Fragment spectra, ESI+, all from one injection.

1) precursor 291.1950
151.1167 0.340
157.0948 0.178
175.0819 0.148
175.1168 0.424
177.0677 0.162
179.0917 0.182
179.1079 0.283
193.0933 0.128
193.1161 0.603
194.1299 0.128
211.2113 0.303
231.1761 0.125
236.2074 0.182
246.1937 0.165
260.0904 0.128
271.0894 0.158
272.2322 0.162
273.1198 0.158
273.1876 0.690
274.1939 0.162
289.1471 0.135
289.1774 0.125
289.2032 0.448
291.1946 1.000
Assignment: Precursor loses H2O to 273.1876, C2H4O2 to 231.1761. The ion is C18H27O3+. A better scan would help confirm this. Much of the strong signal is not assigned to this ion. RT 320 s.

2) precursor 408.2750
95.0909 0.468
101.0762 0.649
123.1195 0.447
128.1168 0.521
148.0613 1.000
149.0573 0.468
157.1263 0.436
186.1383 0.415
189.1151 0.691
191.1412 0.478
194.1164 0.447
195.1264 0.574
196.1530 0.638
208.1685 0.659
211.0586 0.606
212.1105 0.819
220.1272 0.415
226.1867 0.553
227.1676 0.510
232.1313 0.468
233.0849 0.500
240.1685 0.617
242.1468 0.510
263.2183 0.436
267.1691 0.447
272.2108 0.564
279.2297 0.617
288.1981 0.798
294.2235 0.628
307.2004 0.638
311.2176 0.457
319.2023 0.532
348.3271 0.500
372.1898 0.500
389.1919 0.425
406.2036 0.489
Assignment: Best ion formula, uncertain: C23H38NO5+. A better scan would help confirm this. RT 311 s.

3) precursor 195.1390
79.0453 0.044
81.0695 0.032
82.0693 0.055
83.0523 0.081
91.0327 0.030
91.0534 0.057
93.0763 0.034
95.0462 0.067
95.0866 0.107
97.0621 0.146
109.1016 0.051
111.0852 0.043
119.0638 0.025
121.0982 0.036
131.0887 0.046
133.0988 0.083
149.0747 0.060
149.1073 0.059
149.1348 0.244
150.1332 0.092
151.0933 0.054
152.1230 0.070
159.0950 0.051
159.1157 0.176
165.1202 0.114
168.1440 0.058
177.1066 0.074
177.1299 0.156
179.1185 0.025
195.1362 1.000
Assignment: Precursor loses H2O to 177.1299, CH2O2 to 149.1348. Fragments: 159.1157 C12H15+, 95.0866 C7H11+, 91.0534 C7H7+. Best ion formula, uncertain: C12H19O2+. RT 321 s.

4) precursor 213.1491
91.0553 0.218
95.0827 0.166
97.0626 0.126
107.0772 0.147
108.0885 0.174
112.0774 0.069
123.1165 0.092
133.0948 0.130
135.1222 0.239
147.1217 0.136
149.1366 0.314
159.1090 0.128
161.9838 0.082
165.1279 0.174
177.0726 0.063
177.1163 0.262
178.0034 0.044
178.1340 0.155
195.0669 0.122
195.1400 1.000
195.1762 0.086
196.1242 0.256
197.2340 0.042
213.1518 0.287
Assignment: Precursor loses H2O to 195.1400. Peaks explained: 195.1400 C12H19O2+, 165.1279 C11H17O+, 123.1165 C9H15+, 91.0553 C7H7+. Best ion formula, uncertain: C12H21O3+. RT 321 s.

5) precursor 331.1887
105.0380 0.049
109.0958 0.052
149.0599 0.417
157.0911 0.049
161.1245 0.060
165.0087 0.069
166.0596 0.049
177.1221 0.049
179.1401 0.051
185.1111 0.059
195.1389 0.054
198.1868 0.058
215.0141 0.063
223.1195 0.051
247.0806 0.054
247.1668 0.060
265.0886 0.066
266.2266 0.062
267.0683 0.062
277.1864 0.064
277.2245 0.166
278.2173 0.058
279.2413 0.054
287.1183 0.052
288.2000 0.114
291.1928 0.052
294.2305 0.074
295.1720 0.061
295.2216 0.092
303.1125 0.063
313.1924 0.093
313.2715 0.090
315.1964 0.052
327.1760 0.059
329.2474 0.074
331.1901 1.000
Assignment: Best ion formula, uncertain: C20H27O4+. A better scan would help confirm this. RT 320 s.

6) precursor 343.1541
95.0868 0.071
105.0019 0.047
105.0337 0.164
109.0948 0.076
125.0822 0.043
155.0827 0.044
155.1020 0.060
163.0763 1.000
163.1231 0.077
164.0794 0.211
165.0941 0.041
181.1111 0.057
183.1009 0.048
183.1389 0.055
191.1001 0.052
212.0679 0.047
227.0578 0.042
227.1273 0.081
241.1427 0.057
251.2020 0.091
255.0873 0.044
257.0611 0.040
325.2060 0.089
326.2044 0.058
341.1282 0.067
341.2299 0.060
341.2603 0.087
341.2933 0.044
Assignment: Assigned ions: 163.0763 C10H11O2+, 105.0337 C7H5O+. Tentatively Di(propylene glycol) dibenzoate, CC(COCC(C)OC(=O)c1ccccc1)OC(=O)c1ccccc1 (C20H22O5, [M+H]+). (p = 0.60). RT 323 s.
Candidates for C20H22O5 [M+H]+, with the chance of each: Di(propylene glycol) dibenzoate, CC(COCC(C)OC(=O)c1ccccc1)OC(=O)c1ccccc1: 60% | 2-(2-benzoyloxypropoxy)propyl benzoate, CC(COC(=O)c1ccccc1)OCC(C)OC(=O)c1ccccc1: 4% | other: 36%

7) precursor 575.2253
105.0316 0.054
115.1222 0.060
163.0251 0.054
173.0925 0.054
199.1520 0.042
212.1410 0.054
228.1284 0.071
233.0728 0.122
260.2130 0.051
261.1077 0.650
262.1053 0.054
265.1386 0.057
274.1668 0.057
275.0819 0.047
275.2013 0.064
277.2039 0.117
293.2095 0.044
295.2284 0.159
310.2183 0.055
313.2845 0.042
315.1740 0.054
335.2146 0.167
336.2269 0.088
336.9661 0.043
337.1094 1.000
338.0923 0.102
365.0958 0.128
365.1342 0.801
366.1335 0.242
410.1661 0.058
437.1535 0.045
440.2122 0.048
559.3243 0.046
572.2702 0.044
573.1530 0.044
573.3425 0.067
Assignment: Ion C31H36NaO9+, likely [M+Na]+ of C31H36O9; structure open. A better scan would help confirm this. (p = 0.73). RT 306 s.

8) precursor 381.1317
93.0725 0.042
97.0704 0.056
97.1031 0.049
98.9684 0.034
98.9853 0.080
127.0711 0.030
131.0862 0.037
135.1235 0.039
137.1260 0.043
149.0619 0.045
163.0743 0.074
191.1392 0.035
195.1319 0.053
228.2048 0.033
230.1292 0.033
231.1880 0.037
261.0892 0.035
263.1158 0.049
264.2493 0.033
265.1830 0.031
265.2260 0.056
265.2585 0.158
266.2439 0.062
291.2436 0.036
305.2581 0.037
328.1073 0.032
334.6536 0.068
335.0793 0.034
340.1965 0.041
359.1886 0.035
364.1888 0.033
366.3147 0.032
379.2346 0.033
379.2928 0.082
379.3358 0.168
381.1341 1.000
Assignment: Best ion formula, uncertain: C20H22NaO6+. This ion alone may not settle the call. RT 318 s.

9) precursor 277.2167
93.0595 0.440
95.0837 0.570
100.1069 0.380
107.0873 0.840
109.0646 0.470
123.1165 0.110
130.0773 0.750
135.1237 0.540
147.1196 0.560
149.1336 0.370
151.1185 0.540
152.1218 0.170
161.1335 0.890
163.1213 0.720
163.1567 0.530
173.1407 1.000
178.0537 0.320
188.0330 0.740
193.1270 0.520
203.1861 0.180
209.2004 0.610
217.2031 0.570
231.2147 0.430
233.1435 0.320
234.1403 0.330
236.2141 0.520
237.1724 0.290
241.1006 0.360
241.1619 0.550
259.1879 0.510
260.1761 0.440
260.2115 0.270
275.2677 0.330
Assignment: Best ion formula, uncertain: C18H29O2+. A better scan would help confirm this. RT 320 s.

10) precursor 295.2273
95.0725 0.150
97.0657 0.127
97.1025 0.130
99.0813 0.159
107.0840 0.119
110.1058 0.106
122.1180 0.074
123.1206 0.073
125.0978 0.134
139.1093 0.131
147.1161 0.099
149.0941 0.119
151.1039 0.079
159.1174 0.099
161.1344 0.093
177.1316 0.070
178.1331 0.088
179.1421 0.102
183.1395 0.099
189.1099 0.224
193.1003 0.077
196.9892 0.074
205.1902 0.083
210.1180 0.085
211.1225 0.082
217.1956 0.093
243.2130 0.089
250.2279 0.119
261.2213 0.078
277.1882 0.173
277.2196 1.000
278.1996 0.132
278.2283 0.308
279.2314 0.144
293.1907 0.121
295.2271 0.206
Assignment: Precursor loses H2O to 277.2196. Fragment formulas: 125.0978 C8H13O+, 99.0813 C6H11O+, 97.1025 C7H13+, 97.0657 C6H9O+. Best ion formula, uncertain: C18H31O3+. RT 307 s.

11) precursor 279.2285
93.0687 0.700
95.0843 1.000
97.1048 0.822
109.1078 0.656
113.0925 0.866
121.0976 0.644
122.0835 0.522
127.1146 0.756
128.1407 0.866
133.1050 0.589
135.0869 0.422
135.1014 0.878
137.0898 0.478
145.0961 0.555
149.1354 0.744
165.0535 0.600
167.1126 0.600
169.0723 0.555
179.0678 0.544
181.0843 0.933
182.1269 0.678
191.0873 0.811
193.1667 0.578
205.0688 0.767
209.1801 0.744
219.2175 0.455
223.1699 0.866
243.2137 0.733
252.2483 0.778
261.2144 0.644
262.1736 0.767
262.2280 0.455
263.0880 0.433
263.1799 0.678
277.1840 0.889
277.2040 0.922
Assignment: Best ion formula, uncertain: C18H31O2+. A better scan would help confirm this. Much of the strong signal is not assigned to this ion. RT 312 s.

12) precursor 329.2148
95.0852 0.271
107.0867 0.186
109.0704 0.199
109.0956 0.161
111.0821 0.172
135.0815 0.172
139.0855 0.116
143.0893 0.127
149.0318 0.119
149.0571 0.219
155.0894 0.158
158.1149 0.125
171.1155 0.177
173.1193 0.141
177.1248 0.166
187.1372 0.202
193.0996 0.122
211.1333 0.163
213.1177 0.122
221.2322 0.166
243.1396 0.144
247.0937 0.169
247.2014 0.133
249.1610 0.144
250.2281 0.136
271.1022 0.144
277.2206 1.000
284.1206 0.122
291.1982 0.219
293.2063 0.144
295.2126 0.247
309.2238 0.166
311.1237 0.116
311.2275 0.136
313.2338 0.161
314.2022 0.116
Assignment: By mass alone: 111.0821 C7H11O+, 107.0867 C8H11+. RT 314 s.

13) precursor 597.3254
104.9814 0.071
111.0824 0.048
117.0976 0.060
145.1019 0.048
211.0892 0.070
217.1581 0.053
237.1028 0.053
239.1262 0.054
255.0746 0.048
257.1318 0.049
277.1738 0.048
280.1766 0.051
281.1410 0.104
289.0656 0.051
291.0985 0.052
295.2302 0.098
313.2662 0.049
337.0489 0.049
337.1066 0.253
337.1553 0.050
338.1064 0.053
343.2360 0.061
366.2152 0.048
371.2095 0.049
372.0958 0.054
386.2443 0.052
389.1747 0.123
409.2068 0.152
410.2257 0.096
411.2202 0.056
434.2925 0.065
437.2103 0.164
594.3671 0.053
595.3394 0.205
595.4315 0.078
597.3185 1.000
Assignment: Best ion formula, uncertain: C29H50NaO11+. This ion alone may not settle the call. RT 309 s.

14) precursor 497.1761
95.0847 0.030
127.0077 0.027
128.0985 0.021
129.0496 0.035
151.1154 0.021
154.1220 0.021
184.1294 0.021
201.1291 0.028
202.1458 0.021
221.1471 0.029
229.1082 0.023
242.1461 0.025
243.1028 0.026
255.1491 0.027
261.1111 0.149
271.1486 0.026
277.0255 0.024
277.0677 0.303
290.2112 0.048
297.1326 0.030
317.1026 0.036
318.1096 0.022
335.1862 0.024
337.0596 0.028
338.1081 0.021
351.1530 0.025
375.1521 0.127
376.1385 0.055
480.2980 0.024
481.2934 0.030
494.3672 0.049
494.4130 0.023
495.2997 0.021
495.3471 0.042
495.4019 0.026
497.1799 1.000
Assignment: Ion C25H30NaO9+, likely [M+Na]+ of C25H30O9; structure open. Class: Benzene and substituted derivatives. A better scan would help confirm this. (p = 0.82). RT 310 s.

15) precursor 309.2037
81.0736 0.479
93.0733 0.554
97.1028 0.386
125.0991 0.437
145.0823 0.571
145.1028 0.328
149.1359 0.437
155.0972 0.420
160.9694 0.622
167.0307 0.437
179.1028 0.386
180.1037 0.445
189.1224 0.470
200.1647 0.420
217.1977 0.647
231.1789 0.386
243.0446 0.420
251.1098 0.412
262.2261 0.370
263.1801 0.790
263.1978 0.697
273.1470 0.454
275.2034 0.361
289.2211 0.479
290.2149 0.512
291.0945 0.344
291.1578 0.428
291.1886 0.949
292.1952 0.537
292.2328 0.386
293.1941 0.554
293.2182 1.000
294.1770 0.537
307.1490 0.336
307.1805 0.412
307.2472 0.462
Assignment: Precursor loses CH2O2 to 263.1978. By mass alone: 97.1028 C7H13+. RT 313 s.

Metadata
Organism: Homo sapiens
Mass spectrometer: maXis
Study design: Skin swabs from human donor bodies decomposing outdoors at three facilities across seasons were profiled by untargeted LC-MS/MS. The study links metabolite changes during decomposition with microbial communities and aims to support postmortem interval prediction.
Material: skin swab
Clinical group: deceased
Treatment: decomposition of donor body outdoors
Method: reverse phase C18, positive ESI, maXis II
Extract: 80% methanol
Data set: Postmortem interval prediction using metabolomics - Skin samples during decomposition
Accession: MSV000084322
